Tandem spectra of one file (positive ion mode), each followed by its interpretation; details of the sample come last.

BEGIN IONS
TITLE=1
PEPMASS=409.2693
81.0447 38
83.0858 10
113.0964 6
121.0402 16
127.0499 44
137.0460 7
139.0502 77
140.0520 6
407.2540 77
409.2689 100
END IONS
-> Candidate ion formulas, none certain: C22H37N2O5+ (76% of fragment height). Under C22H37N2O5+: fragments: 139.0502 C6H7N2O2+, 127.0499 C5H7N2O2+, 121.0402 C6H5N2O+, 113.0964 C7H13O+, 83.0858 C6H11+, 81.0447 C4H5N2+. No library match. tR 9.3 min.

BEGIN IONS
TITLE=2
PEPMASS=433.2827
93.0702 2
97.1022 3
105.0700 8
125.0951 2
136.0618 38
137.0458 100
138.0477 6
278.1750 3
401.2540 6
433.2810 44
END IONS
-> Small ions: 137.0458 C5H5N4O+, 136.0618 C5H6N5+, 105.0700 C8H9+. No formula scored well. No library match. tR 11.4 min.

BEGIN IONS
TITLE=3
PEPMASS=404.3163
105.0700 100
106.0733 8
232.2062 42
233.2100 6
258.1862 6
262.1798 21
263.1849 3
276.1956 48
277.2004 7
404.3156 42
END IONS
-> Tentative composition C25H42NO3+. (p = 0.60). tR 11.1 min.
Fragment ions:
404.3156 C25H42NO3+ precursor
276.1956 C17H26NO2+ (C8H16O lost)
262.1798 C16H24NO2+ (C9H18O lost)
232.2062 C16H26N+ (C9H16O3 lost)
105.0700 C8H9+

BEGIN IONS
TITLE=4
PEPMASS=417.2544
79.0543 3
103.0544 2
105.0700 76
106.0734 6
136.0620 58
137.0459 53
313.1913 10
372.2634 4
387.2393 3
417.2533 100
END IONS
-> Small ions: 137.0459 C5H5N4O+, 136.0620 C5H6N5+, 105.0700 C8H9+. No formula scored well. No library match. tR 10.7 min.

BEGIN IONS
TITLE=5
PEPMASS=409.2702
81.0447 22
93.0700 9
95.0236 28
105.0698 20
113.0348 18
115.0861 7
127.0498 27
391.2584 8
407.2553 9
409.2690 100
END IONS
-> Candidate ion formulas, none certain: C22H37N2O5+ (100% of fragment height). Top candidate: [M+H]+ of C22H36N2O5. Under C22H37N2O5+: assigned ions: 391.2584 C22H35N2O4+, 127.0498 C5H7N2O2+, 115.0861 C5H11N2O+, 113.0348 C4H5N2O2+, 105.0698 C8H9+, 95.0236 C4H3N2O+, 93.0700 C7H9+, 81.0447 C4H5N2+. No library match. tR 9.8 min.

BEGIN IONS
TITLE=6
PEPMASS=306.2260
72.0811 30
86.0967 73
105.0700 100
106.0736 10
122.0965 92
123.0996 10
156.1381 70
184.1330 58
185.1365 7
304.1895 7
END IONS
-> C18H29N2O2+; most likely C18H28N2O2 as [M+H]+. No structure assigned. What was isolated is the M+1 isotope of that ion. (p = 0.81). tR 9.1 min.

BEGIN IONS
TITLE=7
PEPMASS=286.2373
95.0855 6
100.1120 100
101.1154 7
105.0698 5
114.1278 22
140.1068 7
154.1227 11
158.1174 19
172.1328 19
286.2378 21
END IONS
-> C16H32NO3+; most likely C16H31NO3 as [M+H]+. No structure assigned. (p = 0.72). tR 8.0 min.
Fragment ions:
286.2378 C16H32NO3+ precursor
172.1328 C9H18NO2+ (C7H14O lost)
158.1174 C8H16NO2+ (C8H16O lost)
154.1227 C9H16NO+ (C7H16O2 lost)
140.1068 C8H14NO+ (C8H18O2 lost)
114.1278 C7H16N+ (C9H16O3 lost)
105.0698 C8H9+ (C8H23NO3 lost)
100.1120 C6H14N+ (C10H18O3 lost)
95.0855 C7H11+ (C9H21NO3 lost)

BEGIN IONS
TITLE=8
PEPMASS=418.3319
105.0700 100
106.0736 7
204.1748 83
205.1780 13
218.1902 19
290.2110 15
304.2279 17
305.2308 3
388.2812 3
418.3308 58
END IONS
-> Candidate ion formulas, none certain: C26H44NO3+ (71% of fragment height). Top candidate: [M+H]+ of C26H43NO3. Under C26H44NO3+: peaks explained: 304.2279 C19H30NO2+, 290.2110 C18H28NO2+, 218.1902 C15H24N+, 204.1748 C14H22N+, 105.0700 C8H9+. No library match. tR 11.3 min.

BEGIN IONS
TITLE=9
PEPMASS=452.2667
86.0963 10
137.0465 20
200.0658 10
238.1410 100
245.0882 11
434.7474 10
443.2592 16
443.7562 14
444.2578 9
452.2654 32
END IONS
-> Small ions: 86.0963 C5H12N+. No formula scored well. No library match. tR 7.2 min.

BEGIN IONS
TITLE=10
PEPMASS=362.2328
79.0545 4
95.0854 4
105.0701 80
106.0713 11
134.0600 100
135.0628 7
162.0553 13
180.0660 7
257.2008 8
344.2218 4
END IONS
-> [M+H]+ of C21H31NO4; a weak lead is CCCCCCCCCCCC(=O)NC(=Cc1ccc(O)cc1)C(=O)O or something close to it. Likely class: Carboxylic acids and derivatives. (p = 0.69). tR 12.1 min.
Fragment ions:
344.2218 C21H30NO3+ (H2O lost)
180.0660 C9H10NO3+ (C12H22O lost)
162.0553 C9H8NO2+
134.0600 C8H8NO+
105.0701 C8H9+
95.0854 C7H11+
79.0545 C6H7+
Ranked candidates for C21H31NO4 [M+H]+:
CCCCCCCCCCCC(=O)NC(=Cc1ccc(O)cc1)C(=O)O: 69%
other: 31%

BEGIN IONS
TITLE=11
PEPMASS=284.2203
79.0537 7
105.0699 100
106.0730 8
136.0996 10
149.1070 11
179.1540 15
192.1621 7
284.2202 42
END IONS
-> Composition C19H27N2+; not identified further. What was isolated is the M+1 isotope of that ion. (p = 0.97). tR 9.1 min.

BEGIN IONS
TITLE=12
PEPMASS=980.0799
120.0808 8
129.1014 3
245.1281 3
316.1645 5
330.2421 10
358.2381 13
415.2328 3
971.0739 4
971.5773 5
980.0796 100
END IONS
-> Small ions: 120.0808 C8H10N+. No formula scored well. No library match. tR 12.4 min.

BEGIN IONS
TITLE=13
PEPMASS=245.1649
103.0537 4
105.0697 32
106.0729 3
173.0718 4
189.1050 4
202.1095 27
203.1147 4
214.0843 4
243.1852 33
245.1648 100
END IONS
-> Tentative composition C15H21N2O+. The call may need more than this one scan. (p = 0.59). tR 7.3 min.
Fragment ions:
245.1648 C15H21N2O+ precursor
202.1095 C12H14N2O+•
105.0697 C8H9+ (C7H12N2O lost)
103.0537 C8H7+ (C7H14N2O lost)

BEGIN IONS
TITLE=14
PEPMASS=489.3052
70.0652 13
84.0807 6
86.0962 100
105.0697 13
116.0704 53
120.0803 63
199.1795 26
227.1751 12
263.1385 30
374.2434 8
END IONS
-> Small ions: 120.0803 C8H10N+, 116.0704 C5H10NO2+, 105.0697 C8H9+, 86.0962 C5H12N+, 84.0807 C5H10N+, 70.0652 C4H8N+. No formula scored well. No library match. tR 7.0 min.

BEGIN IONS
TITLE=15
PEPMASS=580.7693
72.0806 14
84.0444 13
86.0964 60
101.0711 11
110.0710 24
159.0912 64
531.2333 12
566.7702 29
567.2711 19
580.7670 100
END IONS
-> Small ions: 159.0912 C10H11N2+, 110.0710 C5H8N3+, 101.0711 C4H9N2O+, 86.0964 C5H12N+, 84.0444 C4H6NO+, 72.0806 C4H10N+. No formula scored well. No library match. tR 7.5 min.

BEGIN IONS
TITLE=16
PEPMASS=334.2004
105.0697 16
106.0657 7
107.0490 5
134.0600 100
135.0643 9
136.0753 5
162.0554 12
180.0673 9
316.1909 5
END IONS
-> Tentatively Thalabetaotalic acid A, CCCCCCCCCC(=O)NC(=Cc1ccc(O)cc1)C(=O)O (C19H27NO4, [M+H]+). (p = 0.61). tR 10.3 min.
Fragment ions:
316.1909 C19H26NO3+ (H2O lost)
162.0554 C9H8NO2+ (C10H20O2 lost)
136.0753 C8H10NO+ (C11H18O3 lost)
134.0600 C8H8NO+
107.0490 C7H7O+
106.0657 C7H8N+
105.0697 C8H9+
Ranked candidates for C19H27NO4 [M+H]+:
Thalabetaotalic acid A, CCCCCCCCCC(=O)NC(=Cc1ccc(O)cc1)C(=O)O: 61%
Thalabetaotalic acid B, CC(C)CCCCCCC(=O)NC(=Cc1ccc(O)cc1)C(=O)O: 5%
other: 34%

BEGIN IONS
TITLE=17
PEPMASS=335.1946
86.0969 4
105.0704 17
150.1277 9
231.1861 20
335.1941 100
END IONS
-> C16H28N2NaO4+; most likely C16H28N2O4 as [M+Na]+. No structure assigned. This ion alone may not settle the call. (p = 0.85). tR 7.8 min.
Fragment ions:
335.1941 C16H28N2NaO4+ precursor
231.1861 C15H23N2+ (CH5NaO4 lost)
150.1277 C10H16N+ (C6H12NNaO4 lost)
105.0704 C8H9+
86.0969 C5H12N+

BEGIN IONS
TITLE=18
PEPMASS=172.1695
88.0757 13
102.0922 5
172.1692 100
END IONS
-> C10H22NO+; most likely C10H21NO as [M+H]+. No structure assigned. (p = 1.00). tR 10.1 min.
Fragment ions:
172.1692 C10H22NO+ precursor
102.0922 C5H12NO+ (C5H10 lost)
88.0757 C4H10NO+ (C6H12 lost)
Ranked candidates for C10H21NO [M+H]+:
Decanamide, CCCCCCCCCC(N)=O: 46%
other: 54%

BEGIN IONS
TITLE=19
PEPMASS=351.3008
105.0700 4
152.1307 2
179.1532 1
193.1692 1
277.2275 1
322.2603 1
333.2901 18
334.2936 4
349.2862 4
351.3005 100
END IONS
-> C21H39N2O2+; most likely C21H38N2O2 as [M+H]+. No structure assigned. (p = 0.75). tR 10.3 min.
Fragment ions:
351.3005 C21H39N2O2+ precursor
333.2901 C21H37N2O+ (H2O lost)
277.2275 C17H29N2O+ (C4H10O lost)
193.1692 C12H21N2+ (C9H18O2 lost)
179.1532 C11H19N2+ (C10H20O2 lost)
105.0700 C8H9+

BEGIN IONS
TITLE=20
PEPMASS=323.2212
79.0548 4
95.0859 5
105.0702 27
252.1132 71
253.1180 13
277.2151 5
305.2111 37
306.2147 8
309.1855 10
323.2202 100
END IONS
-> Tentative composition C19H31O4+. The call may need more than this one scan. tR 11.8 min.

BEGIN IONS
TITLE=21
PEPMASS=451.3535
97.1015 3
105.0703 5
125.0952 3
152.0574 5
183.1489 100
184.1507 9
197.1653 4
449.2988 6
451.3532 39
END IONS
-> Candidate ion formulas, none certain: C26H47N2O4+ (72% of fragment height). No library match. tR 10.8 min.

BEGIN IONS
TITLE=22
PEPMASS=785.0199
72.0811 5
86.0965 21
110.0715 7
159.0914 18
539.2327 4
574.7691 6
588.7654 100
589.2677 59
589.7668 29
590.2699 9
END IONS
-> Small ions: 159.0914 C10H11N2+, 86.0965 C5H12N+. No formula scored well. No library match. tR 7.4 min.

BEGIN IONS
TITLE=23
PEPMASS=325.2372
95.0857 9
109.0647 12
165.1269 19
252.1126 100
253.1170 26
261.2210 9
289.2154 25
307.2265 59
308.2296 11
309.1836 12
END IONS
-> Composition C19H33O4+; not identified further. tR 12.4 min.

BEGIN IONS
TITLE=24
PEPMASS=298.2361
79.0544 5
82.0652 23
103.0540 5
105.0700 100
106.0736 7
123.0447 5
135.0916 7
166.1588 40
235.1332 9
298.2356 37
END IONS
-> Small ions: 166.1588 C11H20N+, 82.0652 C5H8N+, 79.0544 C6H7+. Candidate ion formulas, none certain: C17H32NO3+ (61% of fragment height). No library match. tR 11.6 min.

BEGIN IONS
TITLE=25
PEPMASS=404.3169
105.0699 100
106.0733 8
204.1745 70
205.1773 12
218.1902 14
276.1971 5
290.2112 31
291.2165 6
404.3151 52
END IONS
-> Small ions: 105.0699 C8H9+. Candidate ion formulas, none certain: C25H42NO3+ (72% of fragment height). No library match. tR 11.6 min.

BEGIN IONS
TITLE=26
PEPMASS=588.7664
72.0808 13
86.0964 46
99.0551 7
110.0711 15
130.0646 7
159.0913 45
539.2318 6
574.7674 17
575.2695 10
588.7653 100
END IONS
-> Small ions: 159.0913 C10H11N2+, 130.0646 C9H8N+, 110.0711 C5H8N3+, 99.0551 C4H7N2O+, 86.0964 C5H12N+, 72.0808 C4H10N+. No formula scored well. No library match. tR 7.4 min.

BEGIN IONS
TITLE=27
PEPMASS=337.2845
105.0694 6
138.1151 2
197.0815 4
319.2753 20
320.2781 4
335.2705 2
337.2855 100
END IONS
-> Tentative composition C20H37N2O2+. (p = 0.68). tR 10.0 min.
Fragment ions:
337.2855 C20H37N2O2+ precursor
319.2753 C20H35N2O+ (H2O lost)
105.0694 C8H9+

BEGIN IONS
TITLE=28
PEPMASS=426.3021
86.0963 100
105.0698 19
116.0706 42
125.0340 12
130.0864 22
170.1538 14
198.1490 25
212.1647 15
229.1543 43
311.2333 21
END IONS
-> Small ions: 170.1538 C10H20NO+, 130.0864 C6H12NO2+, 125.0340 C5H5N2O2+, 116.0706 C5H10NO2+, 105.0698 C8H9+, 86.0963 C5H12N+. No formula scored well. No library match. tR 9.2 min.

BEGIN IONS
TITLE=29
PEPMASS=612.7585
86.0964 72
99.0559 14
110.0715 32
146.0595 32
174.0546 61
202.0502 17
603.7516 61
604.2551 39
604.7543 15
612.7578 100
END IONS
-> Small ions: 110.0715 C5H8N3+, 86.0964 C5H12N+. No formula scored well. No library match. tR 6.8 min.

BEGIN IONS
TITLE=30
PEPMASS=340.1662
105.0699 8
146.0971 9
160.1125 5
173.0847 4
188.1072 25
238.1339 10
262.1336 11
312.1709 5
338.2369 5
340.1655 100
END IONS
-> Precursor loses CO to 312.1709. Small ions: 160.1125 C11H14N+, 105.0699 C8H9+. Candidate ion formulas, none certain: C19H22N3O3+ (76% of fragment height). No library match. tR 10.9 min.

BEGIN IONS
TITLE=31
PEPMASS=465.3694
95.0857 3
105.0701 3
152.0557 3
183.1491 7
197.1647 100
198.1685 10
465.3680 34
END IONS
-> Candidate ion formulas, none certain: C27H49N2O4+ (82% of fragment height). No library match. tR 11.2 min.

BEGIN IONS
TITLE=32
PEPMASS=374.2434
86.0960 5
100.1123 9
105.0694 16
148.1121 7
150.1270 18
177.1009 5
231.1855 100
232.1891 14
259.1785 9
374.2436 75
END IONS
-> Candidate ion formulas, none certain: C21H32N3O3+ (75% of fragment height). Top candidate: [M+H]+ of C21H31N3O3. Under C21H32N3O3+: fragment formulas: 231.1855 C15H23N2+, 150.1270 C10H16N+, 148.1121 C10H14N+, 105.0694 C8H9+, 100.1123 C6H14N+, 86.0960 C5H12N+. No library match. tR 8.7 min.

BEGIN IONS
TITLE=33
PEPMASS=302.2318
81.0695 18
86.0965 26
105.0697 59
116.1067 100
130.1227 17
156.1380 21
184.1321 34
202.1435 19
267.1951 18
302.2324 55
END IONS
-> Tentative composition C16H32NO4+. (p = 0.76). tR 7.2 min.
Fragment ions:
302.2324 C16H32NO4+ precursor
267.1951 C16H27O3+ (H2O + NH3 lost)
202.1435 C10H20NO3+ (C6H12O lost)
184.1321 C10H18NO2+ (C6H14O2 lost)
156.1380 C9H18NO+ (C7H14O3 lost)
130.1227 C7H16NO+ (C9H16O3 lost)
116.1067 C6H14NO+ (C10H18O3 lost)
105.0697 C8H9+ (C8H23NO4 lost)
86.0965 C5H12N+
81.0695 C6H9+

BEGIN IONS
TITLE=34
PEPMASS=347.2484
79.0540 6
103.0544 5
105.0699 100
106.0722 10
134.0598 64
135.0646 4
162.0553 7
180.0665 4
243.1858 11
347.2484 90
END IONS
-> Small ions: 105.0699 C8H9+, 103.0544 C8H7+, 79.0540 C6H7+. No formula scored well. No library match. tR 11.3 min.

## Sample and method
Organism: Pseudoalteromonas
Acquired on: impact II
Extract: fresh (wet) material
Material: bacterial culture from coral isolate
Keywords: microbeMAAST, Burkholderia, Virbrio
Repository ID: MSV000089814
